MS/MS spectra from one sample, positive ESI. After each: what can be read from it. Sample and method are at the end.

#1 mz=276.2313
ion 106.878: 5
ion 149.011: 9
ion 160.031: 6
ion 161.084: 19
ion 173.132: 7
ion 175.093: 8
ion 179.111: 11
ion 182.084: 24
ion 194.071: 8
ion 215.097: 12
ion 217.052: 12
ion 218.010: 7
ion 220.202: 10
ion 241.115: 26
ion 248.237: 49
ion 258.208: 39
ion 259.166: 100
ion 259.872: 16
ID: Ion formula C18H30NO+; adduct and structure open. A better scan would help confirm this. Much of the strong signal is not assigned to this ion. Retention time: 6.1 min.

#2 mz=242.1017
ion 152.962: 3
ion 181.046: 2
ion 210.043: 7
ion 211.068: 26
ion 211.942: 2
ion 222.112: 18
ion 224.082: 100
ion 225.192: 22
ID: Ion formula probably C11H16NO5+. A better scan would help confirm this. Much of the strong signal is not assigned to this ion. Retention time: 6.5 min.

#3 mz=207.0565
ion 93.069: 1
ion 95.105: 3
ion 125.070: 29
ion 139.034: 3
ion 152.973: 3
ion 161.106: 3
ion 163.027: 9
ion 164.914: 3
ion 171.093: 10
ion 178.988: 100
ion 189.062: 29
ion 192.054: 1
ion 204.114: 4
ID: Ion formula C12H12ClO+; adduct and structure open. A better scan would help confirm this. Much of the strong signal is not assigned to this ion. Retention time: 5.7 min.

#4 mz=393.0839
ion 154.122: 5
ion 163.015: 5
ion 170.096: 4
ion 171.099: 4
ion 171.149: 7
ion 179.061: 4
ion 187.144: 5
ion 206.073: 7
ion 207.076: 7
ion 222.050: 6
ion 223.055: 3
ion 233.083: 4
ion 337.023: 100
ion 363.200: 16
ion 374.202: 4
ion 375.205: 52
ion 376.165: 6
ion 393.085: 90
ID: Mass differences fit C4H8 to 337.023. Small ions: 171.149 C9H19N2O+, 154.122 C9H16NO+. Retention time: 6.5 min.

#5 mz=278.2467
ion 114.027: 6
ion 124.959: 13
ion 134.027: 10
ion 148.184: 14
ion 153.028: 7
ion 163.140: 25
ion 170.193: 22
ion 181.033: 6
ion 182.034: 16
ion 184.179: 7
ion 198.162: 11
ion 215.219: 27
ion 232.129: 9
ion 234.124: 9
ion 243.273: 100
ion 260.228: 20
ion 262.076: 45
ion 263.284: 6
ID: Ion formula C18H32NO+; adduct and structure open. A better scan would help confirm this. Much of the strong signal is not assigned to this ion. Retention time: 6.0 min.

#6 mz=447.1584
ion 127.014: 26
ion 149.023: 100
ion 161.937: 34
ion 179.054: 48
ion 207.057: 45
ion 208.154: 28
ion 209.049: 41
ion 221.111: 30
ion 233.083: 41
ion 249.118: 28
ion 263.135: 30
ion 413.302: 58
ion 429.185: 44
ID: Ion formula probably C24H29Cl2N2O2+. Another ion of the same compound would help confirm this. Retention time: 5.9 min.

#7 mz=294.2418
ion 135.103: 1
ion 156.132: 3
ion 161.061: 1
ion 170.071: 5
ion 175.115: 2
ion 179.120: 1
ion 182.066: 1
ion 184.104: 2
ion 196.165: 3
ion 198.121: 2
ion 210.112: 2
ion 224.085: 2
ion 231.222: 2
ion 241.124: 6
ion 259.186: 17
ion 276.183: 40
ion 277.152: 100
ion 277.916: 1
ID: Ion formula C18H32NO2+; adduct and structure open. A better scan would help confirm this. Much of the strong signal is not assigned to this ion. Retention time: 6.4 min.

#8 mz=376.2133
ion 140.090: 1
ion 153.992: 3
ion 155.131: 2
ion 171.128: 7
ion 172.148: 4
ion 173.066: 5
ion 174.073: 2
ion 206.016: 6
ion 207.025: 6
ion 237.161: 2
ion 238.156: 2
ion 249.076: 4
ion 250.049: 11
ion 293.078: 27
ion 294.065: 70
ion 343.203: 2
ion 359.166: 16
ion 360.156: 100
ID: Ion formula probably C21H31ClN3O+. A better scan would help confirm this. Much of the strong signal is not assigned to this ion. Retention time: 6.0 min.

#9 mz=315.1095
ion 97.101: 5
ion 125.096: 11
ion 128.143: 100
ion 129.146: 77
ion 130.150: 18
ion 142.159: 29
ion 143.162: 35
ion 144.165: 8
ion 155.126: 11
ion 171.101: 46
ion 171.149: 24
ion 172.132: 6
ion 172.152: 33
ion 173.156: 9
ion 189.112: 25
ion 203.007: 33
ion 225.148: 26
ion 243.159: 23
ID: Small ions: 171.149 C9H19N2O+, 171.101 C9H15O3+, 128.143 C8H18N+, 97.101 C7H13+. Retention time: 5.6 min.

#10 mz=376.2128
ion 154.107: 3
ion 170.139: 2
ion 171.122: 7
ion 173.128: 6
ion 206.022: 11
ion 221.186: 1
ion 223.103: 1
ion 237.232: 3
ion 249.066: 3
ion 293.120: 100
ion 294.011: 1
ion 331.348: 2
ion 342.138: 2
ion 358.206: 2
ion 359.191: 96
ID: Ion formula probably C21H31ClN3O+. A better scan would help confirm this. Retention time: 6.7 min.

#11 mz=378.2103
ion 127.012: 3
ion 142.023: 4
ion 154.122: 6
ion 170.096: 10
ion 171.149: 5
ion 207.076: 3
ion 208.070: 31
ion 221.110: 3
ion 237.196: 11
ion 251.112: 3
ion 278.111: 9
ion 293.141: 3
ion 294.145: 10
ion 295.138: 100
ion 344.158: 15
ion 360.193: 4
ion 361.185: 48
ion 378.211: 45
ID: Mass differences fit NH3 to 361.185. Small ions: 170.096 C12H12N+, 154.122 C9H16NO+. Retention time: 5.9 min.

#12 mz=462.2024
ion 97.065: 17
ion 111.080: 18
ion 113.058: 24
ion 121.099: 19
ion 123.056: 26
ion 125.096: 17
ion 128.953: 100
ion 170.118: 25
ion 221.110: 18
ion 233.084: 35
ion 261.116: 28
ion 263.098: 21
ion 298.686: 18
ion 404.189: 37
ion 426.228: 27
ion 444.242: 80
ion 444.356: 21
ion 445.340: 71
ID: Mass differences fit HCl to 426.228. Small ions: 125.096 C8H13O+, 111.080 C7H11O+, 97.065 C6H9O+. Retention time: 6.1 min.

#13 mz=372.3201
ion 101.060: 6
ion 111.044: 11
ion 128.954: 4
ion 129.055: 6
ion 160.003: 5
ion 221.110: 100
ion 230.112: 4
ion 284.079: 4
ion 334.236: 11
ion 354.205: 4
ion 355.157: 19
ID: Small ions: 129.055 C6H9O3+, 111.044 C6H7O2+, 101.060 C5H9O2+. Retention time: 6.5 min.

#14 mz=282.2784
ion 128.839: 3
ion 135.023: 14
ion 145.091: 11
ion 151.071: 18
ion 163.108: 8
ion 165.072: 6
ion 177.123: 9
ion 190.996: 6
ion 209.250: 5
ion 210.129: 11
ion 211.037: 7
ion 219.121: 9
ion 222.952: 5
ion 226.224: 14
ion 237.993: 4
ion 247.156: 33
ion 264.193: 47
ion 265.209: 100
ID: Ion formula C18H36NO+; adduct and structure open. A better scan would help confirm this. Much of the strong signal is not assigned to this ion. Retention time: 5.7 min.

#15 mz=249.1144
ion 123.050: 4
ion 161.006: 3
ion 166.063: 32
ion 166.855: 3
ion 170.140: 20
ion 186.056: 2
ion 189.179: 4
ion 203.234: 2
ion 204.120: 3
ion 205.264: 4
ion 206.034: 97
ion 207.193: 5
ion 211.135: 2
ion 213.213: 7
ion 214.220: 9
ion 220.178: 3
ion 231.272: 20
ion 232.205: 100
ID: Ion formula C14H18ClN2+; adduct and structure open. A better scan would help confirm this. Much of the strong signal is not assigned to this ion. Retention time: 6.2 min.

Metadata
Organism: Mus musculus
MS platform: LTQ Orbitrap Velos
Study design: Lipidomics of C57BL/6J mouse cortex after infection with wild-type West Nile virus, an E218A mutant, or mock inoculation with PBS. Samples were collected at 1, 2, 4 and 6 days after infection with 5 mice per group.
Strain: C57BL/6J
Time: 6 days
Extract: MPLEx chloroform/methanol, lipid phase
Method: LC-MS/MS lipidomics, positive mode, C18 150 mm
Material: brain cortex
Treatment: West Nile virus E218A mutant
Project: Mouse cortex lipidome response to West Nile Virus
